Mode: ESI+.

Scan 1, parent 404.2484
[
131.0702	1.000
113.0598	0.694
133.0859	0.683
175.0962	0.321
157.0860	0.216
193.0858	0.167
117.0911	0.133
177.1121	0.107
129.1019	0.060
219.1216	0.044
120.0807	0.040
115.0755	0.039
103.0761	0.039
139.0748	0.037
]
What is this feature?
Low-mass fragments fit 157.0860 C8H13O3+, 133.0859 C6H13O3+, 131.0702 C6H11O3+, 129.1019 C6H13N2O+, 117.0911 C6H13O2+, 113.0598 C6H9O2+. Retention 1.9 min.

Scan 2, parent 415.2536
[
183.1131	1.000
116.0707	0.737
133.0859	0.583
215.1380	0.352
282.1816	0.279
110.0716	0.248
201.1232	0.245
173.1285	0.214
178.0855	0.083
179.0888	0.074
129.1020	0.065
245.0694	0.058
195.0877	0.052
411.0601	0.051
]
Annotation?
Low-mass fragments fit 173.1285 C8H17N2O2+, 133.0859 C6H13O3+, 129.1020 C6H13N2O+, 116.0707 C5H10NO2+. Retention 1.9 min.

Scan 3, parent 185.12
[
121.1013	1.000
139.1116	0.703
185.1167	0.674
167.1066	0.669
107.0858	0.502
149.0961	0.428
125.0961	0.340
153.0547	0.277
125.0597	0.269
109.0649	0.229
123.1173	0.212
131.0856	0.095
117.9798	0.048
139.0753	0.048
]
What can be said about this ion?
Low-mass fragments fit 131.0856 C10H11+. Retention 2.0 min.

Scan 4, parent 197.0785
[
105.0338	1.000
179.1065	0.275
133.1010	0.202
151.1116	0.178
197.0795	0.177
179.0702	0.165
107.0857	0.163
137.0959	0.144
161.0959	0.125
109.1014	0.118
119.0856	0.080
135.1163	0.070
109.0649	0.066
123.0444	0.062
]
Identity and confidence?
Low-mass fragments fit 123.0444 C7H7O2+. Retention 2.0 min.

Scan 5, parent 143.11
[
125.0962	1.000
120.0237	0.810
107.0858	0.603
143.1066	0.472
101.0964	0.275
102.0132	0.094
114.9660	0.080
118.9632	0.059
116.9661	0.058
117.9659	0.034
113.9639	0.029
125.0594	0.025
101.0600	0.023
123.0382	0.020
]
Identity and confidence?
Not annotated. Retention 2.0 min.

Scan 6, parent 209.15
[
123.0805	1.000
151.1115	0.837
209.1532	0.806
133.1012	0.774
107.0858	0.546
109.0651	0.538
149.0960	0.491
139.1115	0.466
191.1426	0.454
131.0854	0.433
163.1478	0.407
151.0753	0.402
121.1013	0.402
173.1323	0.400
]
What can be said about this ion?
Not annotated. Retention 2.0 min.

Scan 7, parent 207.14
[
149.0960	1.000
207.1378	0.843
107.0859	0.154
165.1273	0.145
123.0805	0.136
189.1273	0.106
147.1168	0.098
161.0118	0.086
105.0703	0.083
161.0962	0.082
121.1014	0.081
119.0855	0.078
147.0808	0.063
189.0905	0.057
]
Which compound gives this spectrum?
Low-mass fragments fit 123.0805 C8H11O+, 121.1014 C9H13+, 107.0859 C8H11+, 105.0703 C8H9+. Retention 2.0 min.

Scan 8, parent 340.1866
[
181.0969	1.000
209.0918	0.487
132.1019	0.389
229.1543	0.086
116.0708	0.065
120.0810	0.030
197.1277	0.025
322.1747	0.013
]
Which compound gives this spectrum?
Low-mass fragments fit 132.1019 C6H14NO2+, 116.0708 C5H10NO2+. Retention 2.0 min.

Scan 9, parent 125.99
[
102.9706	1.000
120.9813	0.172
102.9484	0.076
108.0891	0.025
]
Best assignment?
Likely inorganic or metal-containing ion. Retention 2.0 min.

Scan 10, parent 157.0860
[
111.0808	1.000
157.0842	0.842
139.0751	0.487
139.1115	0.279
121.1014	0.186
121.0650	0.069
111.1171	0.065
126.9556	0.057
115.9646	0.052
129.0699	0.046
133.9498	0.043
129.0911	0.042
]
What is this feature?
Low-mass fragments fit 111.0808 C7H11O+. Retention 2.0 min.

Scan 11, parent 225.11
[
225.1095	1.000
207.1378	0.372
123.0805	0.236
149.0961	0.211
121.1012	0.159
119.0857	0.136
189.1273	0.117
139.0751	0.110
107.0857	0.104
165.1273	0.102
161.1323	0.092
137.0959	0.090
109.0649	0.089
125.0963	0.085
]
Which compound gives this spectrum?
Low-mass fragments fit 137.0959 C9H13O+, 125.0963 C8H13O+. Retention 2.0 min.

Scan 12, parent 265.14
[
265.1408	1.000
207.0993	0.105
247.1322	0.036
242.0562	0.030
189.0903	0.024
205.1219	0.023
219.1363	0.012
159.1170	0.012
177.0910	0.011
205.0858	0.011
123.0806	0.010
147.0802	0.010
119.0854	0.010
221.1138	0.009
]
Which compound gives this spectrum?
Low-mass fragments fit 123.0806 C8H11O+. Retention 2.0 min.

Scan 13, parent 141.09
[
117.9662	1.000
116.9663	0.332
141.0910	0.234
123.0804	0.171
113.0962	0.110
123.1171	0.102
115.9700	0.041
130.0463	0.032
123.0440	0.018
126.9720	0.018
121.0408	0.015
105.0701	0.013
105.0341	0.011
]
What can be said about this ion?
Low-mass fragments fit 123.0804 C8H11O+, 113.0962 C7H13O+. Retention 2.0 min.

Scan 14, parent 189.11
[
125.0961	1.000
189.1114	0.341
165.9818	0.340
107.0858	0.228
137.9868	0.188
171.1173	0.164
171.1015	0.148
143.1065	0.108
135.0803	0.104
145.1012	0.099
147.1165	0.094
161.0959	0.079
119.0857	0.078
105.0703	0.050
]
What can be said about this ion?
Low-mass fragments fit 143.1065 C8H15O2+. Retention 2.0 min.

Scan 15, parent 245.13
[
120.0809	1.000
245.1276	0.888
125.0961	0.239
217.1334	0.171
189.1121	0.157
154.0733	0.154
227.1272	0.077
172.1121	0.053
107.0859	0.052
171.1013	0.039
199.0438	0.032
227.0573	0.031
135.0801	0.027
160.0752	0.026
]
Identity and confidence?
Low-mass fragments fit 172.1121 C12H14N+, 125.0961 C8H13O+, 120.0809 C8H10N+, 107.0859 C8H11+. Retention 2.0 min.

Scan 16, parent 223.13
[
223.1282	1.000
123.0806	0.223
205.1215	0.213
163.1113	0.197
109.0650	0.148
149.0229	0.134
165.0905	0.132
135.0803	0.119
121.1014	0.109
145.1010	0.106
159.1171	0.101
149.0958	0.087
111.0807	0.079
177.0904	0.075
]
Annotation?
Low-mass fragments fit 149.0958 C10H13O+, 111.0807 C7H11O+. Retention 2.1 min.

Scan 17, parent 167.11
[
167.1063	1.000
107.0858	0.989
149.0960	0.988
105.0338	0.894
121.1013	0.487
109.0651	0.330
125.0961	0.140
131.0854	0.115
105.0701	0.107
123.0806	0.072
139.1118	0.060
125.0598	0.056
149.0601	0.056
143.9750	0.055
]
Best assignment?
Unknown. Retention 2.1 min.

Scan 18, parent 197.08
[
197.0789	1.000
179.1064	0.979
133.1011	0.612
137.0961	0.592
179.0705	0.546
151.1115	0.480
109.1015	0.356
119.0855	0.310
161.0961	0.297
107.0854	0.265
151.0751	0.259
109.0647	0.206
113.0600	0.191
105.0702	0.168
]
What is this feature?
Low-mass fragments fit 137.0961 C9H13O+, 119.0855 C9H11+, 113.0600 C6H9O2+, 109.1015 C8H13+, 109.0647 C7H9O+, 107.0854 C8H11+, 105.0702 C8H9+. Retention 2.1 min.

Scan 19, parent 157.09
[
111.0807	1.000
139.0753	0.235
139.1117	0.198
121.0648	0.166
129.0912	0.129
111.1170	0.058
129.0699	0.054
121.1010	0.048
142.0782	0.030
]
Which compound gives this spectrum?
Low-mass fragments fit 129.0699 C10H9+. Retention 2.1 min.

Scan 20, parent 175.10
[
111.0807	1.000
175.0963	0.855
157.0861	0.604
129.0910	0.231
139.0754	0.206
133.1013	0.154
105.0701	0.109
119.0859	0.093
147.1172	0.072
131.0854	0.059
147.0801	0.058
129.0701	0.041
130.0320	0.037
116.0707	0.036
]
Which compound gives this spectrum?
Low-mass fragments fit 133.1013 C10H13+, 131.0854 C10H11+, 119.0859 C9H11+, 105.0701 C8H9+. Retention 2.1 min.

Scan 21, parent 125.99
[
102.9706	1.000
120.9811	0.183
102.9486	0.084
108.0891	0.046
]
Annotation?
Likely inorganic or metal-containing ion. Retention 2.1 min.

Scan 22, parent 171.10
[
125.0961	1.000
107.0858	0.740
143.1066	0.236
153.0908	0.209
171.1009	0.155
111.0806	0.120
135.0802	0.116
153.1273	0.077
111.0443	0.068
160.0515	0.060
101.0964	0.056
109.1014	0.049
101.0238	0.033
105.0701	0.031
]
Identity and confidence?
Low-mass fragments fit 143.1066 C8H15O2+, 125.0961 C8H13O+, 111.0806 C7H11O+, 111.0443 C6H7O2+, 107.0858 C8H11+, 101.0964 C6H13O+. Retention 2.1 min.

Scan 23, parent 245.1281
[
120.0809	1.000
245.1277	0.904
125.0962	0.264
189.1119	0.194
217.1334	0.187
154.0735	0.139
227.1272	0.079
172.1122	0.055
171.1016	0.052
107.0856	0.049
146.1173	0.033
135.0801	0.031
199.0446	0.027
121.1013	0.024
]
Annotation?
Low-mass fragments fit 172.1122 C12H14N+, 125.0962 C8H13O+, 120.0809 C8H10N+. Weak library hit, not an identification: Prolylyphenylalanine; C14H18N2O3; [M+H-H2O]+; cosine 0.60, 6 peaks. Retention 2.1 min.

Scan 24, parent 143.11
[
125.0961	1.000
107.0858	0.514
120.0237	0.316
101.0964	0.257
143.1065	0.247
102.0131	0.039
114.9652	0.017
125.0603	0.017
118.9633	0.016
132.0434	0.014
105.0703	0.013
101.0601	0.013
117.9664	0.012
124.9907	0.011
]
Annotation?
Not annotated. Retention 2.2 min.

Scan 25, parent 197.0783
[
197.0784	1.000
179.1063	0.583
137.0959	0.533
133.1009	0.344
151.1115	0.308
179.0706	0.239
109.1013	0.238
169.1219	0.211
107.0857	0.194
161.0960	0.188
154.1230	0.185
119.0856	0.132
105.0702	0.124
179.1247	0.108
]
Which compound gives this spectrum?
Unknown. Retention 2.2 min.

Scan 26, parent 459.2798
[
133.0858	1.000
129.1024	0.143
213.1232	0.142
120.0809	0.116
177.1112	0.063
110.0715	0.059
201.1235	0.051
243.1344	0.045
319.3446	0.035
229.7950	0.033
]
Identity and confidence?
Low-mass fragments fit 133.0858 C6H13O3+, 129.1024 C6H13N2O+, 120.0809 C8H10N+, 110.0715 C5H8N3+. Retention 2.2 min.

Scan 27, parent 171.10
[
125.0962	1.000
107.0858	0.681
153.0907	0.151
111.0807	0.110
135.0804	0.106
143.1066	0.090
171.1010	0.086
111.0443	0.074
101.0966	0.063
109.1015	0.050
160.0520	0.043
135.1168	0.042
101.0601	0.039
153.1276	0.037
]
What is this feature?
Low-mass fragments fit 143.1066 C8H15O2+, 125.0962 C8H13O+, 111.0807 C7H11O+, 111.0443 C6H7O2+, 109.1015 C8H13+, 107.0858 C8H11+, 101.0966 C6H13O+. Retention 2.2 min.

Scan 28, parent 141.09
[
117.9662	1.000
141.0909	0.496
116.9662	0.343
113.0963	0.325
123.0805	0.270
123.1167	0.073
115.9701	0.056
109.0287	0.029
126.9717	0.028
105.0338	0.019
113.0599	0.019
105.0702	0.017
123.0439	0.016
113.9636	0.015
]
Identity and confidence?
Low-mass fragments fit 123.0805 C8H11O+, 113.0963 C7H13O+. Retention 2.2 min.

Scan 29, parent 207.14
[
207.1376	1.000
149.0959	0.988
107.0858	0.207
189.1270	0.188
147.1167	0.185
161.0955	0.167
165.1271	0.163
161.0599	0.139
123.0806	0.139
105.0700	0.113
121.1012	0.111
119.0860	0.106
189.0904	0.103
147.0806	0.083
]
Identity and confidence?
Low-mass fragments fit 123.0806 C8H11O+, 121.1012 C9H13+, 119.0860 C9H11+, 107.0858 C8H11+, 105.0700 C8H9+. Retention 2.2 min.

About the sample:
The study covers: Homo sapiens, Felis catus
MS platform: qExactive
Extract: 70% methanol swab extract
Method: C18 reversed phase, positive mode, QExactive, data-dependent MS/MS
Data set: Fermentation Festival Samples GNPS
MassIVE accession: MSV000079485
